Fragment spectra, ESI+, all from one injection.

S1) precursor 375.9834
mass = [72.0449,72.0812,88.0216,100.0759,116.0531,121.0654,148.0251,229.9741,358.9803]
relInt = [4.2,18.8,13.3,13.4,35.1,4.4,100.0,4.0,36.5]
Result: Formula: undetermined. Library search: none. RT 5.7 min.

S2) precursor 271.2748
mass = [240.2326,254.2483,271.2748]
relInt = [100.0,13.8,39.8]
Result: Ion C16H35N2O+, likely [M+H]+ of C16H34N2O; structure open. RT 6.8 min.
Chance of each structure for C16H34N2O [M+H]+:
N-[3-(methylamino)propyl]dodecanamide, CCCCCCCCCCCC(=O)NCCCNC (0.30)
N-(3-aminopropyl)-N-methyldodecanamide, CCCCCCCCCCCC(=O)N(C)CCCN (0.07)
not listed (0.63)
Peak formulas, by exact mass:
m/z 240.2326 C15H30NO+ loss of CH5N
m/z 254.2483 C16H32NO+ loss of NH3
m/z 271.2748 C16H35N2O+ (precursor)

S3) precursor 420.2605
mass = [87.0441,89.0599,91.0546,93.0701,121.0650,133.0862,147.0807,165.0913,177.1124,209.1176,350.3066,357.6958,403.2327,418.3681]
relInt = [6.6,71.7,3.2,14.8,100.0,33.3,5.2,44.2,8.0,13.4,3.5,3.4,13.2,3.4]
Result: Likely OCCOCCOCCOCCOCCOCCOCCOc1ccccc1 (C20H34O8, [M+NH4]+). Class: Phenol ethers. RT 5.8 min.
Chance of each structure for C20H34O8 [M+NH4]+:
OCCOCCOCCOCCOCCOCCOCCOc1ccccc1 (0.78)
not listed (0.22)
Peak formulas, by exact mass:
m/z 87.0441 C4H7O2+
m/z 89.0599 C4H9O2+ (*CCOCCO)
m/z 93.0701 C7H9+
m/z 121.0650 C8H9O+ (*CCOc1ccccc1)
m/z 133.0862 C6H13O3+ (*CCOCCOCCO)
m/z 147.0807 C10H11O+
m/z 165.0913 C10H13O2+ (*CCOCCOc1ccccc1)
m/z 177.1124 C8H17O4+ (*CCOCCOCCOCCO)
m/z 209.1176 C12H17O3+ (*CCOCCOCCOc1ccccc1)
m/z 403.2327 C20H35O8+ loss of NH3

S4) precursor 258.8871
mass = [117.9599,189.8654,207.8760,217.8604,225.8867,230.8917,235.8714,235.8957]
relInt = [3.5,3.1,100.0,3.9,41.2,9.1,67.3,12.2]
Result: Likely iron adduct ion: Fe2C4H5NO5+. RT 0.6 min.

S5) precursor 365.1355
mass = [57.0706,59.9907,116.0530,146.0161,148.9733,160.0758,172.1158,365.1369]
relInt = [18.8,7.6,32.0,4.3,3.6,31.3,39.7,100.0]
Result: Tentative formulas, best first: C18H25N2O2S2+ (score 0.76, explains 93%). Top candidate: [M+H]+ of C18H24N2O2S2. Under C18H25N2O2S2+: peaks explained: 172.1158 C9H18NS+, 160.0758 C10H10NO+, 148.9733 C4H5O2S2+, 116.0530 C5H10NS+, 59.9907 CH2NS+, 57.0706 C4H9+. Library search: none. RT 10.3 min.

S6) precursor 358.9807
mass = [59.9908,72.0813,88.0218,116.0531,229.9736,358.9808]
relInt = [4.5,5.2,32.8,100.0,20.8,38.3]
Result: Likely aluminium adduct ion: AlC15H8O7S+. RT 10.0 min.

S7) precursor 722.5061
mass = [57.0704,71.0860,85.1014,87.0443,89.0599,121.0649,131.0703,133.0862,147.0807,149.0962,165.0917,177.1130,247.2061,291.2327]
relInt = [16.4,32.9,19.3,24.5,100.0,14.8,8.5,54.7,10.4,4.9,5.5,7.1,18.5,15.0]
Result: Tentatively CCCCCCCCCc1ccc(OCCOCCOCCOCCOCCOCCOCCOCCOCCOCCOCCO)cc1 or a related isomer (C37H68O12, [M+NH4]+). RT 10.4 min.
Chance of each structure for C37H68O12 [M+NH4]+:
CCCCCCCCCc1ccc(OCCOCCOCCOCCOCCOCCOCCOCCOCCOCCOCCO)cc1 (0.37)
CCCCCCC(C)(C)c1ccc(OCCOCCOCCOCCOCCOCCOCCOCCOCCOCCOCCO)cc1 (0.11)
CCC(C)CCC(CC)c1ccc(OCCOCCOCCOCCOCCOCCOCCOCCOCCOCCOCCO)cc1 (0.06)
not listed (0.46)
Peak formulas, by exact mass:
m/z 57.0704 C4H9+
m/z 71.0860 C5H11+
m/z 85.1014 C6H13+
m/z 87.0443 C4H7O2+
m/z 89.0599 C4H9O2+
m/z 121.0649 C8H9O+
m/z 131.0703 C6H11O3+
m/z 133.0862 C6H13O3+
m/z 147.0807 C10H11O+
m/z 149.0962 C10H13O+
m/z 165.0917 C10H13O2+
m/z 177.1130 C8H17O4+
m/z 247.2061 C17H27O+
m/z 291.2327 C19H31O2+

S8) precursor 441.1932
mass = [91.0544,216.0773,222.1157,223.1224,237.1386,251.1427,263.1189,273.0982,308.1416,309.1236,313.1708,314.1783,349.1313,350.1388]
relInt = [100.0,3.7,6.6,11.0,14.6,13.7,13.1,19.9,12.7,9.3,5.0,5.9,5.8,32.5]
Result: Tentative formulas, best first: C26H25N4O3+ (score 0.44, explains 85%). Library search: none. RT 8.6 min.

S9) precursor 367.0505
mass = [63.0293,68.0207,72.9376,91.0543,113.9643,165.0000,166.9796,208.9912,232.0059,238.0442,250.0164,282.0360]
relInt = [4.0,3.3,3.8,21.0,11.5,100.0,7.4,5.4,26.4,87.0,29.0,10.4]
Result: Tentative formulas, best first: C17H11N4O4S+ (score 0.56, explains 89%). Under C17H11N4O4S+: fragments: 238.0442 C13H8N3S+, 232.0059 C11H6NO3S+, 208.9912 C9H5O4S+, 165.0000 C8H5O2S+, 113.9643 C3NO2S+. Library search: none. RT 3.3 min.

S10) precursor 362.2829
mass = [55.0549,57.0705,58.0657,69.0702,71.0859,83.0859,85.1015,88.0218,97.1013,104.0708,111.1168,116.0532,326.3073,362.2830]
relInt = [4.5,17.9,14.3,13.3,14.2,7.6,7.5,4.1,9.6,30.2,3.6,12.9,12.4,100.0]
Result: Tentative composition C20H41ClNO2+. RT 9.9 min.
Peak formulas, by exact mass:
m/z 55.0549 C4H7+
m/z 57.0705 C4H9+
m/z 58.0657 C3H8N+
m/z 69.0702 C5H9+
m/z 71.0859 C5H11+
m/z 83.0859 C6H11+
m/z 85.1015 C6H13+
m/z 97.1013 C7H13+
m/z 104.0708 C4H10NO2+
m/z 111.1168 C8H15+
m/z 326.3073 C20H40NO2+ loss of HCl
m/z 362.2830 C20H41ClNO2+ (precursor)

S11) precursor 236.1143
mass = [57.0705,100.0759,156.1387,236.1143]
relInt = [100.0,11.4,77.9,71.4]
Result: Tentative formulas, best first: C10H22NOS2+ (score 0.89, explains 95%). Top candidate: [M+H]+ of C10H21NOS2. Under C10H22NOS2+: peaks explained: 156.1387 C9H18NO+, 100.0759 C5H10NO+, 57.0705 C4H9+. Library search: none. RT 10.1 min.

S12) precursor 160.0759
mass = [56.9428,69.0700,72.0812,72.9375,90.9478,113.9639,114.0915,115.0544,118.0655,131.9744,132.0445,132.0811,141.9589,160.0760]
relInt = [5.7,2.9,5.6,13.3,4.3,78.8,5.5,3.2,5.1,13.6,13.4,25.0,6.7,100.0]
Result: Composition C10H10NO+; not identified further. This ion alone may not settle the call. RT 1.8 min.

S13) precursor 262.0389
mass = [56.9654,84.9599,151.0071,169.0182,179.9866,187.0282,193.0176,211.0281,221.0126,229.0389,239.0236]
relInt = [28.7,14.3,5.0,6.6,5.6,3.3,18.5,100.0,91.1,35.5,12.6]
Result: Reads as metal adduct ion. RT 3.2 min.

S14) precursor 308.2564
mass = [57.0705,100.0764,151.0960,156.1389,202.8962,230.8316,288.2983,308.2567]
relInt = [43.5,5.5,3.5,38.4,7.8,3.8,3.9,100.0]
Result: Tentatively N-(2-hydroxypropyl)tetradecanamide, CCCCCCCCCCCCCC(=O)NCC(C)O or a related isomer (C17H35NO2, [M+Na]+). This ion alone may not settle the call. RT 10.2 min.
Peak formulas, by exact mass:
m/z 57.0705 C4H9+
m/z 100.0764 C5H10NO+
m/z 156.1389 C9H18NO+ loss of C8H17NaO
m/z 308.2567 C17H35NNaO2+ (precursor)

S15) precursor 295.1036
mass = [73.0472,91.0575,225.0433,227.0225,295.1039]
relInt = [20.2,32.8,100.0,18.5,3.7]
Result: Reads as siloxane background ion. RT 0.2 min.

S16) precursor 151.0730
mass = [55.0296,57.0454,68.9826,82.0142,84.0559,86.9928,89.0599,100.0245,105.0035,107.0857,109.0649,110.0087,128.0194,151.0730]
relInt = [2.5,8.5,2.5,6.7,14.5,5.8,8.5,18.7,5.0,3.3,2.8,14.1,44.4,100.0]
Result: Formula: undetermined. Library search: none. RT 0.6 min.

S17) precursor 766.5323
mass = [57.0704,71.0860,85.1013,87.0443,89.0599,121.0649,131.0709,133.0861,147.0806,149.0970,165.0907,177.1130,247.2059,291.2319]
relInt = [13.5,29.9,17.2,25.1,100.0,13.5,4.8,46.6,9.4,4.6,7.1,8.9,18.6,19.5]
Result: Tentatively CCCCCCCCCc1ccc(OCCOCCOCCOCCOCCOCCOCCOCCOCCOCCOCCOCCO)cc1 or a related isomer (C39H72O13, [M+NH4]+). RT 10.3 min.
Chance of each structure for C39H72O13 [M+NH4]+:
CCCCCCCCCc1ccc(OCCOCCOCCOCCOCCOCCOCCOCCOCCOCCOCCOCCO)cc1 (0.34)
CCCCCCC(C)(C)c1ccc(OCCOCCOCCOCCOCCOCCOCCOCCOCCOCCOCCOCCO)cc1 (0.10)
CCC(C)CCC(CC)c1ccc(OCCOCCOCCOCCOCCOCCOCCOCCOCCOCCOCCOCCO)cc1 (0.06)
CCCCC(CCCC)c1ccc(OCCOCCOCCOCCOCCOCCOCCOCCOCCOCCOCCOCCO)cc1 (0.03)
not listed (0.47)
Peak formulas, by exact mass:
m/z 57.0704 C4H9+
m/z 71.0860 C5H11+
m/z 85.1013 C6H13+
m/z 87.0443 C4H7O2+
m/z 89.0599 C4H9O2+
m/z 121.0649 C8H9O+
m/z 131.0709 C6H11O3+
m/z 133.0861 C6H13O3+
m/z 147.0806 C10H11O+
m/z 149.0970 C10H13O+
m/z 165.0907 C10H13O2+
m/z 177.1130 C8H17O4+
m/z 247.2059 C17H27O+
m/z 291.2319 C19H31O2+

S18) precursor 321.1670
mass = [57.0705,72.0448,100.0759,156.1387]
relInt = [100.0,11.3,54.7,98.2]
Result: Tentative formulas, best first: C13H25N2O7+ (score 0.29, explains 100%); C14H29N2O2S2+ (score 0.09, explains 100%). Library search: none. RT 10.4 min.

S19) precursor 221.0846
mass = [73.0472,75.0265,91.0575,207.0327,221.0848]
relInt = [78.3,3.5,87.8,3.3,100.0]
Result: Reads as metal adduct ion. This scan alone may not settle the call. RT 0.3 min.

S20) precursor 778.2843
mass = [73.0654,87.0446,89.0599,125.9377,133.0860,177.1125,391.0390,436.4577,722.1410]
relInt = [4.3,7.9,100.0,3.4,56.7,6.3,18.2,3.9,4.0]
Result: Formula: undetermined. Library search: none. RT 9.4 min.

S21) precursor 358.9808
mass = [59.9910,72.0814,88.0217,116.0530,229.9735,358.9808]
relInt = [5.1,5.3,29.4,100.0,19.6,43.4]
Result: Likely aluminium adduct ion: AlC15H8O7S+. RT 9.4 min.

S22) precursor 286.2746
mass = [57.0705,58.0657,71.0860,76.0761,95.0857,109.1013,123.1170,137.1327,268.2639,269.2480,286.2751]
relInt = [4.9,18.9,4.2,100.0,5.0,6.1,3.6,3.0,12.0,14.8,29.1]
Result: Tentatively N-(2-hydroxypropyl)tetradecanamide, CCCCCCCCCCCCCC(=O)NCC(C)O or a related isomer (C17H35NO2, [M+H]+). Class: Fatty Acyls. RT 10.2 min.
Chance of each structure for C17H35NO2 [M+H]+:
N-(2-hydroxypropyl)tetradecanamide, CCCCCCCCCCCCCC(=O)NCC(C)O (0.60)
not listed (0.40)
Peak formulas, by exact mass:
m/z 57.0705 C4H9+
m/z 58.0657 C3H8N+
m/z 71.0860 C5H11+
m/z 76.0761 C3H10NO+
m/z 95.0857 C7H11+ loss of C10H25NO2
m/z 109.1013 C8H13+ loss of C9H23NO2
m/z 268.2639 C17H34NO+ loss of H2O
m/z 269.2480 C17H33O2+ loss of NH3
m/z 286.2751 C17H36NO2+ (precursor)

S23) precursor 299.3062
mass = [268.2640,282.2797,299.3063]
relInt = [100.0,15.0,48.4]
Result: Tentatively N-[3-(methylamino)propyl]tetradecanamide, CCCCCCCCCCCCCC(=O)NCCCNC or a related isomer (C18H38N2O, [M+H]+). RT 7.9 min.
Chance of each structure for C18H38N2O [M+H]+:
N-[3-(methylamino)propyl]tetradecanamide, CCCCCCCCCCCCCC(=O)NCCCNC (0.66)
not listed (0.34)
Peak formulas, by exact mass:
m/z 268.2640 C17H34NO+ loss of CH5N
m/z 282.2797 C18H36NO+ loss of NH3
m/z 299.3063 C18H39N2O+ (precursor)

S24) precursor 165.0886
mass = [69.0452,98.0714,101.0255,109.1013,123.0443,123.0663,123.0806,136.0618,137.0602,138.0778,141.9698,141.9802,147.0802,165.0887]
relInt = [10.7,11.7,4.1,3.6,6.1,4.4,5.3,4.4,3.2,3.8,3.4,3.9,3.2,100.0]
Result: Tentative composition C6H9N6+. This spectrum alone may not be enough to confirm it. RT 0.8 min.
Peak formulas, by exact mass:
m/z 69.0452 C3H5N2+ loss of C3H4N4
m/z 98.0714 C4H8N3+ loss of C2HN3
m/z 123.0663 C5H7N4+ loss of CH2N2
m/z 136.0618 C5H6N5+ loss of CH3N
m/z 138.0778 C5H8N5+ loss of HCN
m/z 165.0887 C6H9N6+ (precursor)

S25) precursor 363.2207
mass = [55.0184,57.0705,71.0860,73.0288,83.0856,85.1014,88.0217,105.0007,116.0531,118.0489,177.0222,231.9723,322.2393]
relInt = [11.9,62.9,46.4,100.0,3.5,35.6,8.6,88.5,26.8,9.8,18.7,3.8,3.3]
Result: Tentative composition C18H35O5S+. RT 10.2 min.
Chance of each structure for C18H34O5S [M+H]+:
CCCCCCCCCCCCOC(=O)CCS(=O)CCC(=O)O (in silico) (0.17)
not listed (0.83)
Peak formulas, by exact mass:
m/z 55.0184 C3H3O+
m/z 57.0705 C4H9+
m/z 71.0860 C5H11+
m/z 73.0288 C3H5O2+
m/z 85.1014 C6H13+
m/z 105.0007 C3H5O2S+
m/z 177.0222 C6H9O4S+ loss of C12H26O

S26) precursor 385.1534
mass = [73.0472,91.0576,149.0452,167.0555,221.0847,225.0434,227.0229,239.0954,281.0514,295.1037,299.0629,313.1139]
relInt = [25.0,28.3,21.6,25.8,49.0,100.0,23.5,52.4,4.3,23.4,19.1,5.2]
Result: Reads as siloxane background ion. RT 0.3 min.

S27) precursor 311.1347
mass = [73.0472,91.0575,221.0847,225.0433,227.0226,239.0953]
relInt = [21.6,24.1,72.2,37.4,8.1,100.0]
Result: Reads as siloxane background ion. RT 0.2 min.

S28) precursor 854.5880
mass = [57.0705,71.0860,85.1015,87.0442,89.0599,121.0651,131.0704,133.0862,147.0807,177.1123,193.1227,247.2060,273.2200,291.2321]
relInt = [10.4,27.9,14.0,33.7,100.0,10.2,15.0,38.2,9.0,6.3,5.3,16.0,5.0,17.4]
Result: Tentatively CCCCCCCCCc1ccc(OCCOCCOCCOCCOCCOCCOCCOCCOCCOCCOCCOCCOCCOCCO)cc1 or a related isomer (C43H80O15, [M+NH4]+). RT 10.3 min.
Chance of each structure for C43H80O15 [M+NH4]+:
CCCCCCCCCc1ccc(OCCOCCOCCOCCOCCOCCOCCOCCOCCOCCOCCOCCOCCOCCO)cc1 (0.33)
CCC(C)CCC(CC)c1ccc(OCCOCCOCCOCCOCCOCCOCCOCCOCCOCCOCCOCCOCCOCCO)cc1 (0.06)
CCCCCCC(C)(C)c1ccc(OCCOCCOCCOCCOCCOCCOCCOCCOCCOCCOCCOCCOCCOCCO)cc1 (0.04)
not listed (0.57)
Peak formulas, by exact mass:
m/z 57.0705 C4H9+
m/z 71.0860 C5H11+
m/z 85.1015 C6H13+
m/z 87.0442 C4H7O2+
m/z 89.0599 C4H9O2+
m/z 121.0651 C8H9O+
m/z 131.0704 C6H11O3+
m/z 133.0862 C6H13O3+
m/z 147.0807 C10H11O+
m/z 177.1123 C8H17O4+
m/z 193.1227 C12H17O2+
m/z 247.2060 C17H27O+
m/z 291.2321 C19H31O2+

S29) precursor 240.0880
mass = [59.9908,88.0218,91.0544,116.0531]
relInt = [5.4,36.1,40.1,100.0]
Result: [M+H]+ of C12H17NS2; best candidate, uncertain: benzyl N,N-diethylcarbamodithioate, CCN(CC)C(=S)SCc1ccccc1. Class: Benzene and substituted derivatives. RT 10.1 min.
Chance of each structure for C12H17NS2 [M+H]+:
benzyl N,N-diethylcarbamodithioate, CCN(CC)C(=S)SCc1ccccc1 (0.69)
(4-methylphenyl) N,N-diethylcarbamodithioate, CCN(CC)C(=S)Sc1ccc(C)cc1 (0.04)
not listed (0.27)
Peak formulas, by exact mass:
m/z 59.9908 CH2NS+ loss of C11H16S
m/z 88.0218 C3H6NS+ loss of C9H12S
m/z 91.0544 C7H7+ loss of C5H11NS2
m/z 116.0531 C5H10NS+ loss of C7H8S

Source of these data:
Source given for the study: AH 48
Mass spectrometer: Q Exactive
Study design: Student samples of strain AH48 were grown under different culturing conditions in a Tiny Earth class project and run on a Q Exactive.
Title: Tiny Earth class project AH48 student samples
Tags: Tiny Earth, AH 48, student experiment
Accession: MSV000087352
